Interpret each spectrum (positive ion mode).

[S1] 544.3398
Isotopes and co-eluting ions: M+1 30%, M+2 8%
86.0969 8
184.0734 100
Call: Probably LPC 20:4, C28H50NO7P, as [M+H]+. Confidence 0.74. Elutes at 1.5 min. Energy setting: 30.
Peak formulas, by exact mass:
  86.0969 C5H12N+
  184.0734 C5H15NO4P+

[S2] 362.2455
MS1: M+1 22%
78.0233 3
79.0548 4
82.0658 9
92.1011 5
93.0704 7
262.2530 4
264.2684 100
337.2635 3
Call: Composition C18H37NO4P+; not identified further. Elutes at 1.5 min. Energy setting: 30.

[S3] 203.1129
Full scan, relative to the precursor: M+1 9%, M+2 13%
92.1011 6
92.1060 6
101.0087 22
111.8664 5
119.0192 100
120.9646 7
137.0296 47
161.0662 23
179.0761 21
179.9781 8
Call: Likely magnesium adduct ion: MgC8H19O4+. Confidence 0.80. Elutes at 1.4 min. Energy setting: 30.

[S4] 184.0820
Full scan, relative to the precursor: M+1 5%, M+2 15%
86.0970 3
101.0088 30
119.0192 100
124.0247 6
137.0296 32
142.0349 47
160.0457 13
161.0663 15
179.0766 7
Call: Likely magnesium adduct ion: MgC7H14NO3+. Confidence 0.67. Elutes at 1.5 min. Energy setting: 30.

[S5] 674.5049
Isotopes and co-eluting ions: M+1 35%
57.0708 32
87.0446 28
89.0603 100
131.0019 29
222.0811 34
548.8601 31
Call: Best ion formula, uncertain: C33H72NO12+. Confidence 0.57. Elutes at 1.4 min. Energy setting: 30.
Possible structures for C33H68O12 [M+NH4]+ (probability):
  CCCCCCCCCCCOCCOCCOCCOCCOCCOCCOCCOCCOCCOCCOCCO: 0.11
  not listed: 0.89
Peak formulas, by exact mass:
  57.0708 C4H9+
  87.0446 C4H7O2+
  89.0603 C4H9O2+

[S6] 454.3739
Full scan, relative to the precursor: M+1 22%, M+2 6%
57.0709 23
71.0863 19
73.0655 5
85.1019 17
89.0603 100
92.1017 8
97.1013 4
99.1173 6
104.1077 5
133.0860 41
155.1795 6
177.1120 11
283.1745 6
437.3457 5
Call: Tentatively CCCCCCCCCCCOCCOCCOCCOCCOCCOCCO or a related isomer (C23H48O7, [M+NH4]+). Confidence 0.66. Elutes at 1.5 min. Energy setting: 30.
Possible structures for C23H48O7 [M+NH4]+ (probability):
  CCCCCCCCCCCOCCOCCOCCOCCOCCOCCO: 0.66
  not listed: 0.34
Peak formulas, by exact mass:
  57.0709 C4H9+
  71.0863 C5H11+
  73.0655 C4H9O+
  85.1019 C6H13+
  89.0603 C4H9O2+
  99.1173 C7H15+
  133.0860 C6H13O3+
  155.1795 C11H23+
  177.1120 C8H17O4+

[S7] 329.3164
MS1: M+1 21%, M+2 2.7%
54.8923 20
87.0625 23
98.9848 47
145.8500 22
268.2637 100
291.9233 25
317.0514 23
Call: Best ion formula, uncertain: C19H41N2O2+. Much of the strong signal is not assigned to this ion. Elutes at 1.4 min. Energy setting: 30.

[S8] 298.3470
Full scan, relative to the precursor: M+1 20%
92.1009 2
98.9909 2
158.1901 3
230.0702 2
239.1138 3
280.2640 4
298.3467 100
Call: Best ion formula, uncertain: C20H44N+. Elutes at 1.4 min. Energy setting: 30.

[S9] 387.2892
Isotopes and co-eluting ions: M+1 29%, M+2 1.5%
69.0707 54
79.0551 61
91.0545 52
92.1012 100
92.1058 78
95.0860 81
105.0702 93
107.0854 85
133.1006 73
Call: Best ion formula, uncertain: C25H39O3+. Confidence 0.74. Elutes at 1.5 min. Energy setting: 30.
Possible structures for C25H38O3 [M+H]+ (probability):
  CCCCCCCCCc1cc(O)c2c(c1)OC(C)(C)C1CC=C(CO)CC21: 0.20
  Dexanabinol, CCCCCCC(C)(C)c1cc(O)c2c(c1)OC(C)(C)C1CC=C(CO)CC21: 0.04
  not listed: 0.76
Peak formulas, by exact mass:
  69.0707 C5H9+
  79.0551 C6H7+
  91.0545 C7H7+
  95.0860 C7H11+
  105.0702 C8H9+
  107.0854 C8H11+

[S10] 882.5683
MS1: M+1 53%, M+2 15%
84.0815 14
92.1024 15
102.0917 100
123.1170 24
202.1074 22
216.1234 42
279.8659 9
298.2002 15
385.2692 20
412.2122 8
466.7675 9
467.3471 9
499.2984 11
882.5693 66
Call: Unassigned. Elutes at 1.4 min. Energy setting: 30.

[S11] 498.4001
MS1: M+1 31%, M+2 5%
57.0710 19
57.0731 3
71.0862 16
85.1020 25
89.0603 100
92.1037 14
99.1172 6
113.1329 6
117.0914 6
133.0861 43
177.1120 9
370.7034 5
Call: Tentatively CCCCCCCCCCCOCCOCCOCCOCCOCCOCCOCCO or a related isomer (C25H52O8, [M+NH4]+). Confidence 0.68. Elutes at 1.5 min. Energy setting: 30.
Possible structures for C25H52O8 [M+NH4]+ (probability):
  CCCCCCCCCCCOCCOCCOCCOCCOCCOCCOCCO: 0.68
  not listed: 0.32
Peak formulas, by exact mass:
  57.0710 C4H9+
  71.0862 C5H11+
  85.1020 C6H13+
  89.0603 C4H9O2+
  99.1172 C7H15+
  113.1329 C8H17+
  117.0914 C6H13O2+
  133.0861 C6H13O3+
  177.1120 C8H17O4+

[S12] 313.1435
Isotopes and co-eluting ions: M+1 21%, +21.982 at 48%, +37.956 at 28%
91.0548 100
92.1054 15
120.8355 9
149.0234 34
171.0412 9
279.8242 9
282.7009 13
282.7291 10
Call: Tentatively Benzyl butyl phthalate, CCCCOC(=O)c1ccccc1C(=O)OCc1ccccc1 or a related isomer (C19H20O4, [M+H]+). Class: Benzene and substituted derivatives. A better scan would help confirm this. Confidence 0.56. Elutes at 1.5 min. Energy setting: 30.
Possible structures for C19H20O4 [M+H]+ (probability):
  Benzyl butyl phthalate, CCCCOC(=O)c1ccccc1C(=O)OCc1ccccc1: 0.42
  not listed: 0.58
Peak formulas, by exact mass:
  91.0548 C7H7+
  149.0234 C8H5O3+

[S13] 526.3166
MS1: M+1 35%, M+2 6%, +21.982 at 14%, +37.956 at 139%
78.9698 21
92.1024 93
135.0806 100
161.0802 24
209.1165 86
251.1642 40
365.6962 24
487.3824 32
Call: Composition C31H44NO6+; not identified further. A better scan would help confirm this. Elutes at 1.4 min. Energy setting: 30.

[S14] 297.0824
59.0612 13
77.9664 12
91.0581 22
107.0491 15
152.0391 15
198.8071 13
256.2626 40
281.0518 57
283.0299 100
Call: Likely metal adduct ion. Confidence 0.76. Elutes at 1.5 min. Energy setting: 30.

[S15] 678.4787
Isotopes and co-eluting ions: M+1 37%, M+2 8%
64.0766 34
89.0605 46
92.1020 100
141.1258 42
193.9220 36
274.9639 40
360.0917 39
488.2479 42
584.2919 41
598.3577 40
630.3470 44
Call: Best ion formula, uncertain: C35H68NO11+. A better scan would help confirm this. Much of the strong signal is not assigned to this ion. Elutes at 1.5 min. Energy setting: 30.

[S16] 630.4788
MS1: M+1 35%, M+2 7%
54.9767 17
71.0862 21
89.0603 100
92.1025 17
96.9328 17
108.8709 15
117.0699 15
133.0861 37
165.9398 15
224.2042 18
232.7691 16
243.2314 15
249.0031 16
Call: Ion C31H68NO11+, likely [M+NH4]+ of C31H64O11; structure open. Confidence 0.81. Elutes at 1.4 min. Energy setting: 30.
Possible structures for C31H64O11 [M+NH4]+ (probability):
  CCCCCCCCCCCOCCOCCOCCOCCOCCOCCOCCOCCOCCOCCO: 0.43
  CCCCCCOCCOCCOCCOCCOCCOCCOCCOCCOCCOCCOCCCCC: 0.08
  CCCCCC(CCCCC)OCCOCCOCCOCCOCCOCCOCCOCCOCCOCCO: 0.03
  not listed: 0.46
Peak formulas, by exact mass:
  71.0862 C5H11+
  89.0603 C4H9O2+
  117.0699 C9H9+
  133.0861 C6H13O3+

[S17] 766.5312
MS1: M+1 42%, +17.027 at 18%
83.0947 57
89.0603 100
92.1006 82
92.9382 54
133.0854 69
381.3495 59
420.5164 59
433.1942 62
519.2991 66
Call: Best ion formula, uncertain: C39H76NO13+. Elutes at 1.4 min. Energy setting: 30.

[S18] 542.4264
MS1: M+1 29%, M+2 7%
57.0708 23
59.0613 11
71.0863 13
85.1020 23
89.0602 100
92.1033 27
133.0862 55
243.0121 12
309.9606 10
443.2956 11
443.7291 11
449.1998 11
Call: Tentatively CCCCCCCCCCCOCCOCCOCCOCCOCCOCCOCCOCCO or a related isomer (C27H56O9, [M+NH4]+). Confidence 0.53. Elutes at 1.5 min. Energy setting: 30.
Possible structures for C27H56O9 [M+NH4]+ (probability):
  CCCCCCCCCCCOCCOCCOCCOCCOCCOCCOCCOCCO: 0.53
  CCCCCCCCCCCCOCOCCOCCOCCOCCOCCOCCOCCO: 0.04
  CCCCCCCCCCCCCOC(O)COCCOCCOCCOCCOCCOCCO (in silico): 0.03
  not listed: 0.40
Peak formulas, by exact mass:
  57.0708 C4H9+
  71.0863 C5H11+
  85.1020 C6H13+
  89.0602 C4H9O2+
  133.0862 C6H13O3+

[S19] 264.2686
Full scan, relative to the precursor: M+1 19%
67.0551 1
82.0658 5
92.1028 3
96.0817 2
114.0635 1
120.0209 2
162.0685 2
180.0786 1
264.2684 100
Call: Best ion formula, uncertain: C18H34N+. Elutes at 1.4 min. Energy setting: 30.

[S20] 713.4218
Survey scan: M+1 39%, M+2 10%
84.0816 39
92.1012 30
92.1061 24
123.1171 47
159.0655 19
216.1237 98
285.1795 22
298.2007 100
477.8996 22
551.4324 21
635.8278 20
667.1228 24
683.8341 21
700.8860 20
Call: Unassigned. Elutes at 1.4 min. Energy setting: 30.

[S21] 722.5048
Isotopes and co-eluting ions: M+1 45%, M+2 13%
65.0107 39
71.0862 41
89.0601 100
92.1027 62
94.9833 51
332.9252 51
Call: Tentatively CCCCCCCCCc1ccc(OCCOCCOCCOCCOCCOCCOCCOCCOCCOCCOCCO)cc1 or a related isomer (C37H68O12, [M+NH4]+). A better scan would help confirm this. Confidence 0.52. Elutes at 1.5 min. Energy setting: 30.
Possible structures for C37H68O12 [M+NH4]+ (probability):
  CCCCCCCCCc1ccc(OCCOCCOCCOCCOCCOCCOCCOCCOCCOCCOCCO)cc1: 0.33
  CCCCCCC(C)(C)c1ccc(OCCOCCOCCOCCOCCOCCOCCOCCOCCOCCOCCO)cc1: 0.10
  CCC(C)CCC(CC)c1ccc(OCCOCCOCCOCCOCCOCCOCCOCCOCCOCCOCCO)cc1: 0.05
  not listed: 0.52
Peak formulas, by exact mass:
  71.0862 C5H11+
  89.0601 C4H9O2+

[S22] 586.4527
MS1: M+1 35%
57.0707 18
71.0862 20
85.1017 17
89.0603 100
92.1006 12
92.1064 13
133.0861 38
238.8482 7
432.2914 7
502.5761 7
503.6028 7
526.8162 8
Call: Tentatively CCCCCCCCCCCOCCOCCOCCOCCOCCOCCOCCOCCOCCO or a related isomer (C29H60O10, [M+NH4]+). Confidence 0.51. Elutes at 1.4 min. Energy setting: 30.
Possible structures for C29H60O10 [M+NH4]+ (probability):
  CCCCCCCCCCCOCCOCCOCCOCCOCCOCCOCCOCCOCCO: 0.51
  not listed: 0.49
Peak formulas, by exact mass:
  57.0707 C4H9+
  71.0862 C5H11+
  85.1017 C6H13+
  89.0603 C4H9O2+
  133.0861 C6H13O3+

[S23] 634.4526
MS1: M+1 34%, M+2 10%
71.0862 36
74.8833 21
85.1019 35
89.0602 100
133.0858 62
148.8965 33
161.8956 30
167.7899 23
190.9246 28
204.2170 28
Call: [M+NH4]+ of C33H60O10; best candidate, uncertain: Nonoxynol-9, CCCCCCCCCc1ccc(OCCOCCOCCOCCOCCOCCOCCOCCOCCO)cc1. Confidence 0.66. Elutes at 1.5 min. Energy setting: 30.
Possible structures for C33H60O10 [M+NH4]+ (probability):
  Nonoxynol-9, CCCCCCCCCc1ccc(OCCOCCOCCOCCOCCOCCOCCOCCOCCO)cc1: 0.66
  not listed: 0.34
Peak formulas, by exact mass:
  71.0862 C5H11+
  85.1019 C6H13+
  89.0602 C4H9O2+
  133.0858 C6H13O3+

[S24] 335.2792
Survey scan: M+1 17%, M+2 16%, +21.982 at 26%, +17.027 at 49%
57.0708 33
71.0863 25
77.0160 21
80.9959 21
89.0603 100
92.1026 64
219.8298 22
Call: Ion C18H39O5+, likely [M+H]+ of C18H38O5; structure open. Confidence 0.83. Elutes at 1.4 min. Energy setting: 30.
Possible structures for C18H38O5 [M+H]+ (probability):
  2-[2-[2-(2-decoxyethoxy)ethoxy]ethoxy]ethanol, CCCCCCCCCCOCCOCCOCCOCCO: 0.46
  2-[2-(2-dodecylperoxyethoxy)ethoxy]ethanol, CCCCCCCCCCCCOOCCOCCOCCO: 0.11
  not listed: 0.43
Peak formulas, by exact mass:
  57.0708 C4H9+
  71.0863 C5H11+

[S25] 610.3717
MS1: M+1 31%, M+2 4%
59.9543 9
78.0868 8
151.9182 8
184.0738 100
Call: Tentatively the lipid PC 21:1;O2 (C29H56NO10P, [M+H]+). Confidence 0.51. Elutes at 1.4 min. Energy setting: 30.
Peak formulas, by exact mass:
  184.0738 C5H15NO4P+

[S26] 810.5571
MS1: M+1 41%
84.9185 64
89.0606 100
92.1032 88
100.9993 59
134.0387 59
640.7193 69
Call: Composition C41H80NO14+; not identified further. A better scan would help confirm this. Much of the strong signal is not assigned to this ion. Elutes at 1.4 min. Energy setting: 30.

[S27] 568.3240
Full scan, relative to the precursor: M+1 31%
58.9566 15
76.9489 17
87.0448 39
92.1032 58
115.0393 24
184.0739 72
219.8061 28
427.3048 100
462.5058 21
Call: Not annotated. Elutes at 1.5 min. Energy setting: 30.

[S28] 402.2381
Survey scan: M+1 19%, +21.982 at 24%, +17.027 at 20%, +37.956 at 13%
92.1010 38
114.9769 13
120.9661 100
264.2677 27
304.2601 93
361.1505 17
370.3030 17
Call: Best ion formula, uncertain: C18H38NNaO5P+. A better scan would help confirm this. Much of the strong signal is not assigned to this ion. Elutes at 1.5 min. Energy setting: 30.

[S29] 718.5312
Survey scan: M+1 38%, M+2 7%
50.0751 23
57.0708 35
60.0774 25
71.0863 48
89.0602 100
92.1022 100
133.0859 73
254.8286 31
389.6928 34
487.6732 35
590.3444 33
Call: Ion C35H76NO13+, likely [M+NH4]+ of C35H72O13; structure open. Much of the strong signal is not assigned to this ion. Elutes at 1.4 min. Energy setting: 30.

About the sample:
Organism: Homo sapiens
MS platform: Thermo Q Exactive Orbitrap
This injection: method: lipidomics, positive mode; extract: MeOH:MeCN:H2O (5:3:2); material: cultured CD34+-derived reticulocytes
Study: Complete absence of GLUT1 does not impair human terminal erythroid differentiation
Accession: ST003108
